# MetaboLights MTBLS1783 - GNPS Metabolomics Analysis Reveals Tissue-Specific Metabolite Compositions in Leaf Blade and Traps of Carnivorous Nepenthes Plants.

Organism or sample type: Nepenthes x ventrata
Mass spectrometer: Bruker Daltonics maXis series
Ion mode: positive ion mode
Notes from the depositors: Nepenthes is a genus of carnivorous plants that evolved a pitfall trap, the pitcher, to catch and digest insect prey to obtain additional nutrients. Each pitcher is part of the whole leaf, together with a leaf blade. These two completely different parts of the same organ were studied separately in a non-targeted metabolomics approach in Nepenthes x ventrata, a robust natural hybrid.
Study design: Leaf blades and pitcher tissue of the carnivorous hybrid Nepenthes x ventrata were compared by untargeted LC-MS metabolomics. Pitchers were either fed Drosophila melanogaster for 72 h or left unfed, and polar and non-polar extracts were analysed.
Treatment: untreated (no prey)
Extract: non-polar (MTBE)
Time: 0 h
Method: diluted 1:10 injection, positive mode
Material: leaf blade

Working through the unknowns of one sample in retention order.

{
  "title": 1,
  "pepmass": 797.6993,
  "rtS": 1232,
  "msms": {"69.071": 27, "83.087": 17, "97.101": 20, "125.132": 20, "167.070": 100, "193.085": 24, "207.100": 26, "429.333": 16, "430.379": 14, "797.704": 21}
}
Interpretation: Small ions: 125.132 C9H17+, 97.101 C7H13+.

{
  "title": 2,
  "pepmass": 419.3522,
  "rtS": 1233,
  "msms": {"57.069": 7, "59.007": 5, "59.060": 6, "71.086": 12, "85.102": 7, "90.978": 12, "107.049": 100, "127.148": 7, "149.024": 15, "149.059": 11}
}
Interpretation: C27H47O3+; most likely C27H46O3 as [M+H]+. No structure assigned.
Structure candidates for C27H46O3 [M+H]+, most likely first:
- octadecyl 3-(4-hydroxyphenyl)propanoate, CCCCCCCCCCCCCCCCCCOC(=O)CCc1ccc(O)cc1 (0.29)
- other (0.71)
Assigned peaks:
- 57.069: C4H9+
- 71.086: C5H11+
- 85.102: C6H13+
- 107.049: C7H7O+
- 127.148: C9H19+
- 149.059: C9H9O2+

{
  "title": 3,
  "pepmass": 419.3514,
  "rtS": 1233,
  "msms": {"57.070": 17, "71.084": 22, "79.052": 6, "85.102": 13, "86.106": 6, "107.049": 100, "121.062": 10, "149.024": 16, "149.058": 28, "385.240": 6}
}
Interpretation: C27H47O3+; most likely C27H46O3 as [M+H]+. No structure assigned. This scan alone may not settle the call.
Structure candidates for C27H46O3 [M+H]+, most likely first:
- octadecyl 3-(4-hydroxyphenyl)propanoate, CCCCCCCCCCCCCCCCCCOC(=O)CCc1ccc(O)cc1 (0.30)
- 3-(4-octadecoxyphenyl)propanoic acid, CCCCCCCCCCCCCCCCCCOc1ccc(CCC(=O)O)cc1 (0.03)
- other (0.67)
Assigned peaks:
- 57.070: C4H9+
- 85.102: C6H13+
- 107.049: C7H7O+

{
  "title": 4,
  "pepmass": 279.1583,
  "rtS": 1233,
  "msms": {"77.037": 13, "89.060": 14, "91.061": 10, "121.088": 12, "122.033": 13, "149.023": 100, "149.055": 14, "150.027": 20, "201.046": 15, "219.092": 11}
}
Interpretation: C16H23O4+; most likely C16H22O4 as [M+H]+. No structure assigned.

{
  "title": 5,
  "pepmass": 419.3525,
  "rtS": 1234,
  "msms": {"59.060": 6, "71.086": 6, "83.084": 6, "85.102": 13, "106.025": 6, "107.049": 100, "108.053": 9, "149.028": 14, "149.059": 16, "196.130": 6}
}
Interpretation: C27H47O3+; most likely C27H46O3 as [M+H]+. No structure assigned. This scan alone may not settle the call.
Structure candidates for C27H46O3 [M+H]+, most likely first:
- octadecyl 3-(4-hydroxyphenyl)propanoate, CCCCCCCCCCCCCCCCCCOC(=O)CCc1ccc(O)cc1 (0.30)
- 3-(4-octadecoxyphenyl)propanoic acid, CCCCCCCCCCCCCCCCCCOc1ccc(CCC(=O)O)cc1 (0.03)
- other (0.67)
Assigned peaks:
- 71.086: C5H11+
- 107.049: C7H7O+
- 149.059: C9H9O2+

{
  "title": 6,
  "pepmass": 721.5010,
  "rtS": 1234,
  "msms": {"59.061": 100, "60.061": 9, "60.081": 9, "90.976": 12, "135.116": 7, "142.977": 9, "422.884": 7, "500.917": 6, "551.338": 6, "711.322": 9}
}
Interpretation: Small ions: 135.116 C10H15+, 60.081 C3H10N+, 59.061 C2H7N2+.

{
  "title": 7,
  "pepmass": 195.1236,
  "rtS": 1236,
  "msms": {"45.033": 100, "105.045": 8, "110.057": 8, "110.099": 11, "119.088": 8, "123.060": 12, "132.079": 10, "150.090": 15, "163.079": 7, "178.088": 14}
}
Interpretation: Small ions: 45.033 C2H5O+. Ranked ion formulas (unconfirmed): C9H15N4O+ 0.09.

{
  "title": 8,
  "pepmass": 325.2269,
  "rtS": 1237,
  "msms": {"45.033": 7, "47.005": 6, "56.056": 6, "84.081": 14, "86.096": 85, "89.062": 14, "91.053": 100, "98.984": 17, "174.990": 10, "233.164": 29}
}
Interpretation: [M]+ of C21H29N2O, probably Denatonium, CC[N+](CC)(CC(=O)Nc1c(C)cccc1C)Cc1ccccc1. This scan alone may not settle the call.
Structure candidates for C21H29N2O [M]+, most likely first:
- Denatonium, CC[N+](CC)(CC(=O)Nc1c(C)cccc1C)Cc1ccccc1 (0.84)
- other (0.16)
Assigned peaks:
- 45.033: C2H5O+
- 84.081: C5H10N+
- 86.096: C5H12N+
- 91.053: C7H7+ benzyl/tropylium
- 233.164: C14H21N2O+

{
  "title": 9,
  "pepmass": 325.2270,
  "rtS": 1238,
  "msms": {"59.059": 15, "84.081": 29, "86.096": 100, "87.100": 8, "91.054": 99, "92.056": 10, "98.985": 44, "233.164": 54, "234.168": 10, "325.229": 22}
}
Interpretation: [M]+ of C21H29N2O, probably Denatonium, CC[N+](CC)(CC(=O)Nc1c(C)cccc1C)Cc1ccccc1.
Structure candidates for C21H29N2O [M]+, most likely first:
- Denatonium, CC[N+](CC)(CC(=O)Nc1c(C)cccc1C)Cc1ccccc1 (0.88)
- other (0.12)
Assigned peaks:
- 84.081: C5H10N+
- 86.096: C5H12N+
- 91.054: C7H7+ benzyl/tropylium
- 233.164: C14H21N2O+
- 325.229: C21H29N2O+ (precursor)

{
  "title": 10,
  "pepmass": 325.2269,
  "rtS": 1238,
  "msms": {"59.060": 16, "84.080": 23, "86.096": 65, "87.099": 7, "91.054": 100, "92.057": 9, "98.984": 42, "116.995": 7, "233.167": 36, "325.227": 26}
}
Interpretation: [M]+ of C21H29N2O, probably Denatonium, CC[N+](CC)(CC(=O)Nc1c(C)cccc1C)Cc1ccccc1. Likely class: Carboxylic acids and derivatives.
Structure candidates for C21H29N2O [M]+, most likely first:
- Denatonium, CC[N+](CC)(CC(=O)Nc1c(C)cccc1C)Cc1ccccc1 (0.87)
- other (0.13)
Assigned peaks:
- 59.060: C2H7N2+
- 84.080: C5H10N+
- 86.096: C5H12N+
- 91.054: C7H7+ benzyl/tropylium
- 325.227: C21H29N2O+ (precursor)

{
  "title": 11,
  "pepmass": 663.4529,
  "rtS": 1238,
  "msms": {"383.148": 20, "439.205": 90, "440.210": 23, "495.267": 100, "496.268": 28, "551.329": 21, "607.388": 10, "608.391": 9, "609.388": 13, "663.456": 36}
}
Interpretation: The ion is C42H64O4P+. This scan alone may not settle the call.

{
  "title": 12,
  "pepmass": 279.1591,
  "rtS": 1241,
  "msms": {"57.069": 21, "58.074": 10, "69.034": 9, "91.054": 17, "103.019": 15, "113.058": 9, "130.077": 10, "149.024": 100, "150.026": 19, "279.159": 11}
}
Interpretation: C16H23O4+; most likely C16H22O4 as [M+H]+. No structure assigned.
Structure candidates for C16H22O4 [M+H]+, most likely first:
- Dibutyl phthalate, CCCCOC(=O)c1ccccc1C(=O)OCCCC (0.23)
- Octyl hydrogen phthalate, CCCCCCCCOC(=O)c1ccccc1C(=O)O (0.05)
- Diisobutyl phthalate, CC(C)COC(=O)c1ccccc1C(=O)OCC(C)C (0.04)
- other (0.68)
Assigned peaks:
- 57.069: C4H9+
- 69.034: C4H5O+
- 91.054: C7H7+
- 130.077: C10H10+•
- 149.024: C8H5O3+
- 279.159: C16H23O4+ (precursor)

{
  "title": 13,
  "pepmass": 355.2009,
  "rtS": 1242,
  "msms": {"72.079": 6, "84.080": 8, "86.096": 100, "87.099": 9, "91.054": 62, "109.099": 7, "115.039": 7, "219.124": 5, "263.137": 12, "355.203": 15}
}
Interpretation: Best ion formula, uncertain: C21H27N2O3+. This scan alone may not settle the call.
Assigned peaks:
- 84.080: C5H10N+
- 86.096: C5H12N+
- 91.054: C7H7+
- 115.039: C5H7O3+
- 355.203: C21H27N2O3+ (precursor)

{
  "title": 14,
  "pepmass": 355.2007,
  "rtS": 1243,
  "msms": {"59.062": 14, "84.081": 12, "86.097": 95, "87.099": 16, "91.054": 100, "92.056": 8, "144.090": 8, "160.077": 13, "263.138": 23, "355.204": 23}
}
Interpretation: Ranked ion formulas (unconfirmed): C21H27N2O3+ 0.65. If right, neutral C21H26N2O3, [M+H]+. Assuming C21H27N2O3+: assigned ions: 263.138 C14H19N2O3+, 91.054 C7H7+, 86.097 C5H12N+, 84.081 C5H10N+.

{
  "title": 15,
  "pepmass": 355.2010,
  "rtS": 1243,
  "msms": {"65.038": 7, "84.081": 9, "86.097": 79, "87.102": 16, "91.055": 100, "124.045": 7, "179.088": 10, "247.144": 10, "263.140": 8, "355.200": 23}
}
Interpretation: Ranked ion formulas (unconfirmed): C21H27N2O3+ 0.50. If right, neutral C21H26N2O3, [M+H]+. Assuming C21H27N2O3+: fragment formulas: 263.140 C14H19N2O3+, 247.144 C14H19N2O2+, 91.055 C7H7+, 86.097 C5H12N+, 84.081 C5H10N+, 65.038 C5H5+.

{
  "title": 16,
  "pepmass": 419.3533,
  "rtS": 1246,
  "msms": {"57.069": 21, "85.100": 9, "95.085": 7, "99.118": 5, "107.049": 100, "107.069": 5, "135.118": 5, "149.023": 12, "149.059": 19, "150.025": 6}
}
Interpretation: Tentatively octadecyl 3-(4-hydroxyphenyl)propanoate, CCCCCCCCCCCCCCCCCCOC(=O)CCc1ccc(O)cc1 or a related isomer (C27H46O3, [M+H]+).
Structure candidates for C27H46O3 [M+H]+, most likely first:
- octadecyl 3-(4-hydroxyphenyl)propanoate, CCCCCCCCCCCCCCCCCCOC(=O)CCc1ccc(O)cc1 (0.35)
- 3-(4-octadecoxyphenyl)propanoic acid, CCCCCCCCCCCCCCCCCCOc1ccc(CCC(=O)O)cc1 (0.05)
- other (0.60)
Assigned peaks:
- 57.069: C4H9+
- 95.085: C7H11+
- 107.049: C7H7O+
- 107.069: C4H11O3+
- 135.118: C10H15+
- 149.059: C9H9O2+

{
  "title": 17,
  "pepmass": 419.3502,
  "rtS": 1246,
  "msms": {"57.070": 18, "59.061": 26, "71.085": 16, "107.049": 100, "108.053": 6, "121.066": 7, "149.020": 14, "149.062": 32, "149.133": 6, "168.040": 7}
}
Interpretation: C27H47O3+; most likely C27H46O3 as [M+H]+. No structure assigned. This scan alone may not settle the call.
Structure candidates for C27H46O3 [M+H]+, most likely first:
- octadecyl 3-(4-hydroxyphenyl)propanoate, CCCCCCCCCCCCCCCCCCOC(=O)CCc1ccc(O)cc1 (0.30)
- 3-(4-octadecoxyphenyl)propanoic acid, CCCCCCCCCCCCCCCCCCOc1ccc(CCC(=O)O)cc1 (0.03)
- other (0.67)
Assigned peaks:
- 57.070: C4H9+
- 71.085: C5H11+
- 107.049: C7H7O+
- 149.133: C11H17+

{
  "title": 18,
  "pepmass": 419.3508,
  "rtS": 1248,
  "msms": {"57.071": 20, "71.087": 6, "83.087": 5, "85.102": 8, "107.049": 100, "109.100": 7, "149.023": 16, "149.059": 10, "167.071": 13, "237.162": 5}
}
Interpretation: C27H47O3+; most likely C27H46O3 as [M+H]+. No structure assigned. This scan alone may not settle the call.
Structure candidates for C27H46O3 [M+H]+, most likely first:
- octadecyl 3-(4-hydroxyphenyl)propanoate, CCCCCCCCCCCCCCCCCCOC(=O)CCc1ccc(O)cc1 (0.30)
- 3-(4-octadecoxyphenyl)propanoic acid, CCCCCCCCCCCCCCCCCCOc1ccc(CCC(=O)O)cc1 (0.03)
- other (0.67)
Assigned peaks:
- 85.102: C6H13+
- 107.049: C7H7O+
- 109.100: C8H13+
- 149.059: C9H9O2+
- 167.071: C9H11O3+

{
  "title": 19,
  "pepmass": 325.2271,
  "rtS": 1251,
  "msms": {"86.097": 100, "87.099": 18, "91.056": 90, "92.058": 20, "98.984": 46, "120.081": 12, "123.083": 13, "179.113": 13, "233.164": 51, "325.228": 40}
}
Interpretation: The ion is C21H29N2O+. This scan alone may not settle the call.

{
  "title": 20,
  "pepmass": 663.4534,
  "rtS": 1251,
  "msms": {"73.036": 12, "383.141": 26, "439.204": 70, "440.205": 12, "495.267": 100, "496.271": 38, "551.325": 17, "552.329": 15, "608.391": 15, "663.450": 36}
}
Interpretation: [M+H]+ of C42H63O4P, probably Tris(2,4-di-tert-butylphenyl)phosphate, CC(C)(C)c1ccc(OP(=O)(Oc2ccc(C(C)(C)C)cc2C(C)(C)C)Oc2ccc(C(C)(C)C)cc2C(C)(C)C)c(C(C)(C)C)c1.
Structure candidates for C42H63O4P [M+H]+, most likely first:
- Tris(2,4-di-tert-butylphenyl)phosphate, CC(C)(C)c1ccc(OP(=O)(Oc2ccc(C(C)(C)C)cc2C(C)(C)C)Oc2ccc(C(C)(C)C)cc2C(C)(C)C)c(C(C)(C)C)c1 (0.77)
- other (0.23)
Assigned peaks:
- 383.141: C22H24O4P+
- 439.204: C26H32O4P+
- 495.267: C30H40O4P+
- 663.450: C42H64O4P+ (precursor)

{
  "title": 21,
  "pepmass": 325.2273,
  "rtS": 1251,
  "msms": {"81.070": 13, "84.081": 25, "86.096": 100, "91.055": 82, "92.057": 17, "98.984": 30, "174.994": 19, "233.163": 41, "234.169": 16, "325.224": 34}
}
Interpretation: [M]+ of C21H29N2O, probably Denatonium, CC[N+](CC)(CC(=O)Nc1c(C)cccc1C)Cc1ccccc1.
Structure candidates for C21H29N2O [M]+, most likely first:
- Denatonium, CC[N+](CC)(CC(=O)Nc1c(C)cccc1C)Cc1ccccc1 (0.85)
- other (0.15)
Assigned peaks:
- 81.070: C6H9+
- 84.081: C5H10N+
- 86.096: C5H12N+
- 91.055: C7H7+ benzyl/tropylium
- 325.224: C21H29N2O+ (precursor)

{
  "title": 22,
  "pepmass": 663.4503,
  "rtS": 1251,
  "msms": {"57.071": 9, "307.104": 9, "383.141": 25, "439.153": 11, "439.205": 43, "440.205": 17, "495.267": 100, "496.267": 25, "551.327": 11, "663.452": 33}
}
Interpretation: No annotation.

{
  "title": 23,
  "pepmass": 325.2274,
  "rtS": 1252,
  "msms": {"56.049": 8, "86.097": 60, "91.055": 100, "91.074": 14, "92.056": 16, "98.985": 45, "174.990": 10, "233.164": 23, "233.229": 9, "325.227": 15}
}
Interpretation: [M]+ of C21H29N2O, probably Denatonium, CC[N+](CC)(CC(=O)Nc1c(C)cccc1C)Cc1ccccc1.
Structure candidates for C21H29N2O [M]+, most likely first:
- Denatonium, CC[N+](CC)(CC(=O)Nc1c(C)cccc1C)Cc1ccccc1 (0.86)
- other (0.14)
Assigned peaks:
- 56.049: C3H6N+
- 86.097: C5H12N+
- 91.055: C7H7+ benzyl/tropylium
- 233.164: C14H21N2O+
- 325.227: C21H29N2O+ (precursor)

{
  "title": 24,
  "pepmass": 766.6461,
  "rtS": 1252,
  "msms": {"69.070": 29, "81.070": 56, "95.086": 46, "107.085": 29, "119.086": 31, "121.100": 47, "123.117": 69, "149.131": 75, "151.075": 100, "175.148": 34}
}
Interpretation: Best ion formula, uncertain: C53H84NO2+.
Structure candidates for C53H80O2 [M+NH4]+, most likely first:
- Plastoquinone, CC(C)=CCCC(C)=CCCC(C)=CCCC(C)=CCCC(C)=CCCC(C)=CCCC(C)=CCCC(C)=CCCC(C)=CCC1=CC(=O)C(C)=C(C)C1=O (0.14)
- other (0.86)
Assigned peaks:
- 69.070: C5H9+
- 81.070: C6H9+
- 95.086: C7H11+
- 107.085: C8H11+
- 119.086: C9H11+
- 121.100: C9H13+
- 123.117: C9H15+
- 151.075: C9H11O2+
- 175.148: C13H19+

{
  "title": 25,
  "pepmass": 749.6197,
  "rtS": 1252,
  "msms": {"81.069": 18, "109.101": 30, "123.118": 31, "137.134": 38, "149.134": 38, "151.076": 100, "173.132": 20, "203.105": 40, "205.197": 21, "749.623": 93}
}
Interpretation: Best ion formula, uncertain: C53H81O2+.

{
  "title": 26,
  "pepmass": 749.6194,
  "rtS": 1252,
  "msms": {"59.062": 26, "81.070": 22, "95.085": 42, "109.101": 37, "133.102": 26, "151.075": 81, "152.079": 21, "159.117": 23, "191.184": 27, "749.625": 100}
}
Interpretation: Best ion formula, uncertain: C53H81O2+. This scan alone may not settle the call. Much of the strong signal is not assigned to this ion.

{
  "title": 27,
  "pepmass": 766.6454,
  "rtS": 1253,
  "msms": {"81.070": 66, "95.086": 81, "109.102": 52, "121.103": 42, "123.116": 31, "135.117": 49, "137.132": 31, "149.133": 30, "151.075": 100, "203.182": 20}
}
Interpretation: [M+NH4]+ of C53H80O2; best candidate, uncertain: Plastoquinone, CC(C)=CCCC(C)=CCCC(C)=CCCC(C)=CCCC(C)=CCCC(C)=CCCC(C)=CCCC(C)=CCCC(C)=CCC1=CC(=O)C(C)=C(C)C1=O. Likely class: Prenol lipids.
Structure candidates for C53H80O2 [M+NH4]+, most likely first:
- Plastoquinone, CC(C)=CCCC(C)=CCCC(C)=CCCC(C)=CCCC(C)=CCCC(C)=CCCC(C)=CCCC(C)=CCCC(C)=CCC1=CC(=O)C(C)=C(C)C1=O (0.65)
- other (0.35)
Assigned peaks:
- 81.070: C6H9+
- 95.086: C7H11+
- 109.102: C8H13+
- 123.116: C9H15+
- 135.117: C10H15+
- 137.132: C10H17+
- 149.133: C11H17+
- 151.075: C9H11O2+

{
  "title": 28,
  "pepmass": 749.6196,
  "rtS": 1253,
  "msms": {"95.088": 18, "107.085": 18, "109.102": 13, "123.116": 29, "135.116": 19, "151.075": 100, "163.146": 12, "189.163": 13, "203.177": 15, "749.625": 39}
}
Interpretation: Best ion formula, uncertain: C53H81O2+. This scan alone may not settle the call.
Structure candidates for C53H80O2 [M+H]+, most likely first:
- Plastoquinone, CC(C)=CCCC(C)=CCCC(C)=CCCC(C)=CCCC(C)=CCCC(C)=CCCC(C)=CCCC(C)=CCCC(C)=CCC1=CC(=O)C(C)=C(C)C1=O (0.28)
- CC(C)=CCCC(C)=CCCC(C)=CCCC(C)=CCCC(C)=CCCC(C)=CCCC(C)=CCCC(C)=CCCC(C)=CCCC1=CC(=O)C=C(C)C1=O (0.07)
- CC(C)=CCCC(C)=CCCC(C)=CCCC(C)=CCCC(C)=CCCC=C(C)CCC(C)=CCCC(C)=CCCC(C)=CCC1=CC(=O)C(C)=C(C)C1=O (0.05)
- other (0.60)
Assigned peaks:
- 107.085: C8H11+
- 109.102: C8H13+
- 123.116: C9H15+
- 135.116: C10H15+
- 151.075: C9H11O2+
- 189.163: C14H21+
- 749.625: C53H81O2+ (precursor)

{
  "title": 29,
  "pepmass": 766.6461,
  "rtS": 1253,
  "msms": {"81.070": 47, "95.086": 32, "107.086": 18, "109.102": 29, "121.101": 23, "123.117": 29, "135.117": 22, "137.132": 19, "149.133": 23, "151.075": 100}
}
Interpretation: [M+NH4]+ of C53H80O2; best candidate, uncertain: Plastoquinone, CC(C)=CCCC(C)=CCCC(C)=CCCC(C)=CCCC(C)=CCCC(C)=CCCC(C)=CCCC(C)=CCCC(C)=CCC1=CC(=O)C(C)=C(C)C1=O.
Structure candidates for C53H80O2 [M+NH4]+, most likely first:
- Plastoquinone, CC(C)=CCCC(C)=CCCC(C)=CCCC(C)=CCCC(C)=CCCC(C)=CCCC(C)=CCCC(C)=CCCC(C)=CCC1=CC(=O)C(C)=C(C)C1=O (0.65)
- other (0.35)
Assigned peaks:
- 81.070: C6H9+
- 95.086: C7H11+
- 107.086: C8H11+
- 109.102: C8H13+
- 121.101: C9H13+
- 123.117: C9H15+
- 135.117: C10H15+
- 137.132: C10H17+
- 149.133: C11H17+
- 151.075: C9H11O2+

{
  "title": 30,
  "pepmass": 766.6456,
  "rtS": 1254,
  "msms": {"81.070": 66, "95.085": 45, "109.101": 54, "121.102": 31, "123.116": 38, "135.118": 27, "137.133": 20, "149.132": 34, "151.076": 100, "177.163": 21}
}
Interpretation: [M+NH4]+ of C53H80O2; best candidate, uncertain: Plastoquinone, CC(C)=CCCC(C)=CCCC(C)=CCCC(C)=CCCC(C)=CCCC(C)=CCCC(C)=CCCC(C)=CCCC(C)=CCC1=CC(=O)C(C)=C(C)C1=O.
Structure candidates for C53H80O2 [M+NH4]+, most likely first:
- Plastoquinone, CC(C)=CCCC(C)=CCCC(C)=CCCC(C)=CCCC(C)=CCCC(C)=CCCC(C)=CCCC(C)=CCCC(C)=CCC1=CC(=O)C(C)=C(C)C1=O (0.66)
- other (0.34)
Assigned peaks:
- 81.070: C6H9+
- 95.085: C7H11+
- 109.101: C8H13+
- 121.102: C9H13+
- 123.116: C9H15+
- 137.133: C10H17+
- 149.132: C11H17+
- 151.076: C9H11O2+
- 177.163: C13H21+

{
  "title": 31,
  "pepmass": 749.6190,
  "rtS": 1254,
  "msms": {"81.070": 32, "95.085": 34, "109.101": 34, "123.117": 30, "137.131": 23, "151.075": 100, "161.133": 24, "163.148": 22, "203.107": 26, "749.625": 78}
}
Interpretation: Best ion formula, uncertain: C53H81O2+.
Structure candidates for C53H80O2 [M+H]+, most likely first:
- Plastoquinone, CC(C)=CCCC(C)=CCCC(C)=CCCC(C)=CCCC(C)=CCCC(C)=CCCC(C)=CCCC(C)=CCCC(C)=CCC1=CC(=O)C(C)=C(C)C1=O (0.23)
- CC(C)=CCCC(C)=CCCC(C)=CCCC(C)=CCCC(C)=CCCC=C(C)CCC(C)=CCCC(C)=CCCC(C)=CCC1=CC(=O)C(C)=C(C)C1=O (0.04)
- other (0.73)
Assigned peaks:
- 81.070: C6H9+
- 95.085: C7H11+
- 109.101: C8H13+
- 123.117: C9H15+
- 137.131: C10H17+
- 151.075: C9H11O2+
- 161.133: C12H17+
- 163.148: C12H19+
- 203.107: C13H15O2+
- 749.625: C53H81O2+ (precursor)

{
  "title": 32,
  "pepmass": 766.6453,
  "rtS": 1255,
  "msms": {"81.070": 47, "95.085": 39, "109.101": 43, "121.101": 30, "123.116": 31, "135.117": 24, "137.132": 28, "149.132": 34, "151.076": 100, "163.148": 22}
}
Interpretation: [M+NH4]+ of C53H80O2; best candidate, uncertain: Plastoquinone, CC(C)=CCCC(C)=CCCC(C)=CCCC(C)=CCCC(C)=CCCC(C)=CCCC(C)=CCCC(C)=CCCC(C)=CCC1=CC(=O)C(C)=C(C)C1=O.
Structure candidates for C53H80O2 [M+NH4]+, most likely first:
- Plastoquinone, CC(C)=CCCC(C)=CCCC(C)=CCCC(C)=CCCC(C)=CCCC(C)=CCCC(C)=CCCC(C)=CCCC(C)=CCC1=CC(=O)C(C)=C(C)C1=O (0.65)
- other (0.35)
Assigned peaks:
- 81.070: C6H9+
- 95.085: C7H11+
- 109.101: C8H13+
- 121.101: C9H13+
- 123.116: C9H15+
- 135.117: C10H15+
- 137.132: C10H17+
- 149.132: C11H17+
- 151.076: C9H11O2+
- 163.148: C12H19+

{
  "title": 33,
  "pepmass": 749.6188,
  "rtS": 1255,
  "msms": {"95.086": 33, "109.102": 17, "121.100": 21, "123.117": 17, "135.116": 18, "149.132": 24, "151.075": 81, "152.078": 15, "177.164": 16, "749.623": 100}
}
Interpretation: Best ion formula, uncertain: C53H81O2+.
Structure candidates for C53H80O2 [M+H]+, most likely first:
- Plastoquinone, CC(C)=CCCC(C)=CCCC(C)=CCCC(C)=CCCC(C)=CCCC(C)=CCCC(C)=CCCC(C)=CCCC(C)=CCC1=CC(=O)C(C)=C(C)C1=O (0.23)
- CC(C)=CCCC(C)=CCCC(C)=CCCC(C)=CCCC(C)=CCCC=C(C)CCC(C)=CCCC(C)=CCCC(C)=CCC1=CC(=O)C(C)=C(C)C1=O (0.04)
- other (0.73)
Assigned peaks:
- 95.086: C7H11+
- 109.102: C8H13+
- 121.100: C9H13+
- 123.117: C9H15+
- 135.116: C10H15+
- 149.132: C11H17+
- 151.075: C9H11O2+
- 177.164: C13H21+
- 749.623: C53H81O2+ (precursor)

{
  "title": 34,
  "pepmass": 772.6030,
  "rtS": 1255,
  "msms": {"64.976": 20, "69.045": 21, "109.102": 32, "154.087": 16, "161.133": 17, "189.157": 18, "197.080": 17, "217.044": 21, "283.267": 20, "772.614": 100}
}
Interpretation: Small ions: 161.133 C12H17+, 109.102 C8H13+, 69.045 C3H5N2+.
